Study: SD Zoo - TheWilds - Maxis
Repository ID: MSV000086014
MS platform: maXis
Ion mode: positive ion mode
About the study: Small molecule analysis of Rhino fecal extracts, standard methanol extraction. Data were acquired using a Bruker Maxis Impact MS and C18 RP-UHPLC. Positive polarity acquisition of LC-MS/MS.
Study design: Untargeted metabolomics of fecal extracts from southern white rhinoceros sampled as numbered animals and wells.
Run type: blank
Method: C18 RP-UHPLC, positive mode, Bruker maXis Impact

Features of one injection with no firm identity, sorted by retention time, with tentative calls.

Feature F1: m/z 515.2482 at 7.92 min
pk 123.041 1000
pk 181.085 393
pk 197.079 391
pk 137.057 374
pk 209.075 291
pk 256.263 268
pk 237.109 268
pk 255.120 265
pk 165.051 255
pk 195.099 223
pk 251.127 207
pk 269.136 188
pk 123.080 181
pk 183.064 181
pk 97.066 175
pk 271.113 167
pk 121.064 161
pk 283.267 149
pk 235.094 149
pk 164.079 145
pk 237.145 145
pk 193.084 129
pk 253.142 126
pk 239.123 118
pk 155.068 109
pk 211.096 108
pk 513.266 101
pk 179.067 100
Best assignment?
Ion formula probably C21H35N6O9+. This spectrum alone may not be enough to confirm it. Estimated probability 0.54.
Fragment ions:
- 123.080: C8H11O+
- 97.066: C6H9O+

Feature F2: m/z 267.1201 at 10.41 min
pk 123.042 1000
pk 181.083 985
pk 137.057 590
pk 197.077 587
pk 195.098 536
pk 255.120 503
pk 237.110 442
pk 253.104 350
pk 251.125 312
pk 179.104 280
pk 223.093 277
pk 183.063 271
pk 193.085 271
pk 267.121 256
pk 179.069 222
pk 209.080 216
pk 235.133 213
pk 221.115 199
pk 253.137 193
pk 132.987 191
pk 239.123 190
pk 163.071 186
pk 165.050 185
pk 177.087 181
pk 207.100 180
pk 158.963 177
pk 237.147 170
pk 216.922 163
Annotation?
Ion formula probably C12H20NaO5+. This spectrum alone may not be enough to confirm it. Estimated probability 0.75.
Fragment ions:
- 253.104: C11H18NaO5+ (loss of CH2)
- 221.115: C11H18NaO3+ (loss of CH2O2)
- 207.100: C10H16NaO3+ (loss of C2H4O2)

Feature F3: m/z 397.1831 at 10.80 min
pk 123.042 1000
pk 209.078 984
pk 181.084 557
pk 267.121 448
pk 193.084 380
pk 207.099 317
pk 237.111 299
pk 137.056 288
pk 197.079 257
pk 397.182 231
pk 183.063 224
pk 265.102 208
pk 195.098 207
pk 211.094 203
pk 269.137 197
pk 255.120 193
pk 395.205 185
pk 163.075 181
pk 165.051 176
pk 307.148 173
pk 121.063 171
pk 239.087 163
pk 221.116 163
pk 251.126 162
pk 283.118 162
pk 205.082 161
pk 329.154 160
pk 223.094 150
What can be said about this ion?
Neutral losses: C6H10O4 to 251.126.

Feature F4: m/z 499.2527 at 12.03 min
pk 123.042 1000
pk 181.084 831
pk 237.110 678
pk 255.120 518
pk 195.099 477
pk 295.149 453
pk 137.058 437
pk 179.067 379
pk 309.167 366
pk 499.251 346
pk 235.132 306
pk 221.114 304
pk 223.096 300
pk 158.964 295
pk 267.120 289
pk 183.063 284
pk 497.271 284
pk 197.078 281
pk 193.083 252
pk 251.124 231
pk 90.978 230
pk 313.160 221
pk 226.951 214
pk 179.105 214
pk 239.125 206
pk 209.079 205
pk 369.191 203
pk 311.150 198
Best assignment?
Ion formula probably C23H40NaO10+. A better scan would help confirm this. Estimated probability 0.66.
Fragment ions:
- 499.251: C23H40NaO10+ precursor
- 309.167: C15H26NaO5+ (loss of C8H14O5)
- 239.125: C11H20NaO4+
- 221.114: C11H18NaO3+

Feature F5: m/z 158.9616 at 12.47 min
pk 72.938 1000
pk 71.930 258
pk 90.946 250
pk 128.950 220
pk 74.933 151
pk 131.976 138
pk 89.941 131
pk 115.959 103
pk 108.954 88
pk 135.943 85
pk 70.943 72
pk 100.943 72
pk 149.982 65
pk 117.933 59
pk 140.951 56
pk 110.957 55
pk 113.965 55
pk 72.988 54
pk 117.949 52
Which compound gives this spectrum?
Reads as inorganic or metal-containing ion. Estimated probability 0.80.

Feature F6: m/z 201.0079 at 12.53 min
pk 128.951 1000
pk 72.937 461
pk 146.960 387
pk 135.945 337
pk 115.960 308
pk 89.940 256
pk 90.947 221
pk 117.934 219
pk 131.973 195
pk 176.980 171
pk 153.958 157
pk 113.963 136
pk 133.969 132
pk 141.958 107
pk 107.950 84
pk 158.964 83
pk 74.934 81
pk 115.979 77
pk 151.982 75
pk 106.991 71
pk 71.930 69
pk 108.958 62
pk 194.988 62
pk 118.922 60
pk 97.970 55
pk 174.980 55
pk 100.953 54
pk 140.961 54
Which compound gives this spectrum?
Reads as inorganic or metal-containing ion. Estimated probability 0.80.
